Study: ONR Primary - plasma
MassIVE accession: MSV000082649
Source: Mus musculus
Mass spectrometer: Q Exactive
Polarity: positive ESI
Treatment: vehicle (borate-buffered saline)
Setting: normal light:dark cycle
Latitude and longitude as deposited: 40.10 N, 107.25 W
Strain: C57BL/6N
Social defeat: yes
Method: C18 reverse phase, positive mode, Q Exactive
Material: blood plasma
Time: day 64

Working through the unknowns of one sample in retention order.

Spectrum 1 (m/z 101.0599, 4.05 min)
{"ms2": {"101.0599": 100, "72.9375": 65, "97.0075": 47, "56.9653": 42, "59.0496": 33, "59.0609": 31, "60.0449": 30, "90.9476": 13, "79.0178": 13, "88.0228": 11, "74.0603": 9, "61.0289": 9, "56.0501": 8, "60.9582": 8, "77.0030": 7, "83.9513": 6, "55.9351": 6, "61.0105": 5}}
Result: Best ion formula, uncertain: C5H9O2+. The call may need more than this one scan. Some main peaks are unassigned, so the spectrum may be mixed.

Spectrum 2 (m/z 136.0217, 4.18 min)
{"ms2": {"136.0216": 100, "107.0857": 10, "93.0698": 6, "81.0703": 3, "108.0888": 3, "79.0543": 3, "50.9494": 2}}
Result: Unassigned.

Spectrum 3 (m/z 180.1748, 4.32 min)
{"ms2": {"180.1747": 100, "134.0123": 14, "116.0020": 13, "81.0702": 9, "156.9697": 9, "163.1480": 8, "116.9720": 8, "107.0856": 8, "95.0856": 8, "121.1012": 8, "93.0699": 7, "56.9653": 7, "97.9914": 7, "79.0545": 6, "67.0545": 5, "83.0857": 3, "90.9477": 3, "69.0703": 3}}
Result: The ion is C12H22N+. May be an in-source fragment.
Fragment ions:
- 67.0545 C5H7+
- 69.0703 C5H9+
- 79.0545 C6H7+
- 81.0702 C6H9+ (loss of C6H13N)
- 83.0857 C6H11+ (loss of C6H11N)
- 93.0699 C7H9+ (loss of C5H13N)
- 95.0856 C7H11+ (loss of C5H11N)
- 107.0856 C8H11+ (loss of C4H11N)
- 121.1012 C9H13+ (loss of C3H9N)
- 163.1480 C12H19+ (loss of NH3)
- 180.1747 precursor

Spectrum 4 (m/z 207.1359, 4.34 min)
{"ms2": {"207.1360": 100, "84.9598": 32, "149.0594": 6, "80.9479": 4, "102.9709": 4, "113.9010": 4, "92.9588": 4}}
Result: The ion is C11H20NaO2+. Another ion of the same compound would help confirm this.

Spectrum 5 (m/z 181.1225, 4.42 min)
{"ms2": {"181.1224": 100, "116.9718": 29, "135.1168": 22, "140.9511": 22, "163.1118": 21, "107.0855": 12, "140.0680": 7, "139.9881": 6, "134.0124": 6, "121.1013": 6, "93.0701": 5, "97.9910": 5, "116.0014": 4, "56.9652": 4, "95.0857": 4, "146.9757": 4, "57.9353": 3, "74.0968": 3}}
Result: The ion is C11H17O2+. A better scan would help confirm this.

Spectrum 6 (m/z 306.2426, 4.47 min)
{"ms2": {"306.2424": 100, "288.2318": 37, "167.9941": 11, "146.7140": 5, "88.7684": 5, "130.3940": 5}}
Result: The ion is C19H32NO2+.
Fragment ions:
- 288.2318 C19H30NO+ (loss of H2O)
- 306.2424 precursor

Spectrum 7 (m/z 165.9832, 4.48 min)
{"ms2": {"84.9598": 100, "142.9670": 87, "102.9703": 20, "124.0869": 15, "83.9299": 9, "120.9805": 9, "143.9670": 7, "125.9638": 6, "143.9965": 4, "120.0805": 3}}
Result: Reads as inorganic or metal-containing ion.

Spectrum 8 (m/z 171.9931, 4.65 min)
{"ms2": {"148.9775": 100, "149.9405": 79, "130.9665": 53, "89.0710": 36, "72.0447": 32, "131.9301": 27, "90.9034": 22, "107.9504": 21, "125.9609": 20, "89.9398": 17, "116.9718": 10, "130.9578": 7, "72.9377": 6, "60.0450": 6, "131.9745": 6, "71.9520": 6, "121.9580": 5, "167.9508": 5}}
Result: Reads as inorganic or metal-containing ion.

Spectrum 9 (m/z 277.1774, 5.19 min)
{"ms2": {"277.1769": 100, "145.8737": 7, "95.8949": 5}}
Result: Best ion formula, uncertain: C15H26NaO3+. Another ion of the same compound would help confirm this.

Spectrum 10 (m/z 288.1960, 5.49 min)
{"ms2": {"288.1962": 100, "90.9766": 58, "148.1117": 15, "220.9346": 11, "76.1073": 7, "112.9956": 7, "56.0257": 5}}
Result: Best ion formula, uncertain: C18H26NO2+. A better scan would help confirm this.

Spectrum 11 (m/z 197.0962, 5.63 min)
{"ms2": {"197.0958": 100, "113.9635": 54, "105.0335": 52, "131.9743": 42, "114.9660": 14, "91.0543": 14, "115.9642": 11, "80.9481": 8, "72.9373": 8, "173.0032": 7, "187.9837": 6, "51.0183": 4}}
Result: The ion is C14H13O+. May be an in-source fragment.

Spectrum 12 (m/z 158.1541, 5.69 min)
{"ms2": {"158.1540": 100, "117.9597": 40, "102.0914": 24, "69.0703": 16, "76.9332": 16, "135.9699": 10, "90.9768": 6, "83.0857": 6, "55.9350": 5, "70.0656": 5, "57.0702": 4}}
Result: Best ion formula, uncertain: C9H20NO+.

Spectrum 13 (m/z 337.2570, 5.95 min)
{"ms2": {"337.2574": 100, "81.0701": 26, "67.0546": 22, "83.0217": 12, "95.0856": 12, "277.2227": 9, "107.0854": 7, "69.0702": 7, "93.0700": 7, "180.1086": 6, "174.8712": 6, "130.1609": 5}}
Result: By mass alone: 107.0854 C8H11+, 95.0856 C7H11+, 93.0700 C7H9+, 81.0701 C6H9+, 69.0702 C5H9+, 67.0546 C5H7+.

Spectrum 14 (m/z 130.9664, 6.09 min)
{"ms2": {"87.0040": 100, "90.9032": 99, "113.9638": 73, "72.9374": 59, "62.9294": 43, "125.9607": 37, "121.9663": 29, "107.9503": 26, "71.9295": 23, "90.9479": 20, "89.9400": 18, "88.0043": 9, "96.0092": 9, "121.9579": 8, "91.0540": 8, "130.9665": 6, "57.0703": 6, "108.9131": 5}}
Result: Reads as inorganic or metal-containing ion.

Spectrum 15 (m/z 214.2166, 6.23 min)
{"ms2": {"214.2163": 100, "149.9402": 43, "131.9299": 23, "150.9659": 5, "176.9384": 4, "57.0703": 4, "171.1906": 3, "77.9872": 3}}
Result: Reads as inorganic or metal-containing ion.

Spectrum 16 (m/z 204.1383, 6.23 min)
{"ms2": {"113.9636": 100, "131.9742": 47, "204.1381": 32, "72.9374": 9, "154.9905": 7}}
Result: Best ion formula, uncertain: C13H18NO+. Another ion of the same compound would help confirm this. Some main peaks are unassigned, so the spectrum may be mixed.

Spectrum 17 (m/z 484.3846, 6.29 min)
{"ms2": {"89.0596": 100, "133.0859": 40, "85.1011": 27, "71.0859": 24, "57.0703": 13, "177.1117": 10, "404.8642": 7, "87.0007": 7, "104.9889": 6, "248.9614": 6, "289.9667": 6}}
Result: [M+NH4]+ of C24H50O8; a weak lead is CCCCCCCCCCOCCOCCOCCOCCOCCOCCOCCO or something close to it.
Fragment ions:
- 57.0703 C4H9+
- 71.0859 C5H11+
- 85.1011 C6H13+
- 89.0596 C4H9O2+
- 133.0859 C6H13O3+
- 177.1117 C8H17O4+
Ranked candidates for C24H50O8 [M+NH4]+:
- CCCCCCCCCCOCCOCCOCCOCCOCCOCCOCCO, p=69%
- none of these, p=31%

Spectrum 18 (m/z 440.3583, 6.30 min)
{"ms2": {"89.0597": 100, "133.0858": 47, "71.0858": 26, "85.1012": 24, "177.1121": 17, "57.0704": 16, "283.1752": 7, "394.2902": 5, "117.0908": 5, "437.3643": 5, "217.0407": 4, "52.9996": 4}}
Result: [M+NH4]+ of C22H46O7; a weak lead is CCCCCCCCCCOCCOCCOCCOCCOCCOCCO or something close to it.
Fragment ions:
- 57.0704 C4H9+
- 71.0858 C5H11+
- 85.1012 C6H13+
- 89.0597 C4H9O2+
- 117.0908 C6H13O2+
- 133.0858 C6H13O3+
- 177.1121 C8H17O4+
- 283.1752 C12H27O7+
Ranked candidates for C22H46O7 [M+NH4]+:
- CCCCCCCCCCOCCOCCOCCOCCOCCOCCO, p=62%
- CC(C)CCCCCCCOCCOCCOCCOCCOCCOCCO, p=6%
- none of these, p=32%

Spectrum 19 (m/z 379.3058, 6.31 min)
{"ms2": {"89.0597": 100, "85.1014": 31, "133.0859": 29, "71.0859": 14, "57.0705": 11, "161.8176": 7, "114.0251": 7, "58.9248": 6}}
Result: [M+H]+ of C20H42O6; a weak lead is 2-[2-[2-[2-(2-decoxyethoxy)ethoxy]ethoxy]ethoxy]ethanol, CCCCCCCCCCOCCOCCOCCOCCOCCO or something close to it.
Fragment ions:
- 57.0705 C4H9+
- 71.0859 C5H11+
- 85.1014 C6H13+
- 89.0597 C4H9O2+
- 133.0859 C6H13O3+
Ranked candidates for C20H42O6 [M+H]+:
- 2-[2-[2-[2-(2-decoxyethoxy)ethoxy]ethoxy]ethoxy]ethanol, CCCCCCCCCCOCCOCCOCCOCCOCCO, p=61%
- CCCCCCC(C)CCOCCOCCOCCOCCOCCO, p=3%
- none of these, p=36%

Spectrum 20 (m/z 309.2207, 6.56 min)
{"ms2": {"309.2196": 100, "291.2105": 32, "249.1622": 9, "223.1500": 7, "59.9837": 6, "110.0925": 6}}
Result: Mass differences fit H2O to 291.2105. Candidate ion formulas, none certain: C22H29O+ 0.65.

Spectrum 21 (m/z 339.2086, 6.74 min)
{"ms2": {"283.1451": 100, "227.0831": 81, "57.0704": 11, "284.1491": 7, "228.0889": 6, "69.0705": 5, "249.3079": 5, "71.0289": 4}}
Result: Mass differences fit C4H8 to 283.1451. By mass alone: 57.0704 C4H9+. Candidate ion formulas, none certain: C19H32O3P+ 0.14; C20H32ClO2+ 0.10.

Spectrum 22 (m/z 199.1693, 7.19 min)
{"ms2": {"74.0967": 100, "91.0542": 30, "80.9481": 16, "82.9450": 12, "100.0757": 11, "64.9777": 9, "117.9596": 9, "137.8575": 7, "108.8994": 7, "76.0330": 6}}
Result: Likely formula C12H22O2 ([M+H]+, ion C12H23O2+). Some main peaks are unassigned, so the spectrum may be mixed.

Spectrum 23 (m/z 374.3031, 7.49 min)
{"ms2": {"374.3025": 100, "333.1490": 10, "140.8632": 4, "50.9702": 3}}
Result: The ion is C22H41NNaO2+. Another ion of the same compound would help confirm this.

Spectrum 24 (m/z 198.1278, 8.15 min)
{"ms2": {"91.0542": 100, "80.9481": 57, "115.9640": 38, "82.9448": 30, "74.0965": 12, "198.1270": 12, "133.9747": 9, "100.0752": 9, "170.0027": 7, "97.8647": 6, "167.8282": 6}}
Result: The ion is C14H16N+. Some main peaks are unassigned, so the spectrum may be mixed.

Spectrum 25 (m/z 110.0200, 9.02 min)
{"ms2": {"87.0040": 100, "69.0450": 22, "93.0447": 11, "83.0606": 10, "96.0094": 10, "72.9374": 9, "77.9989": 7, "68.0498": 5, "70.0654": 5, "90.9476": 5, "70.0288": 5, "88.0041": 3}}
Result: Unassigned.
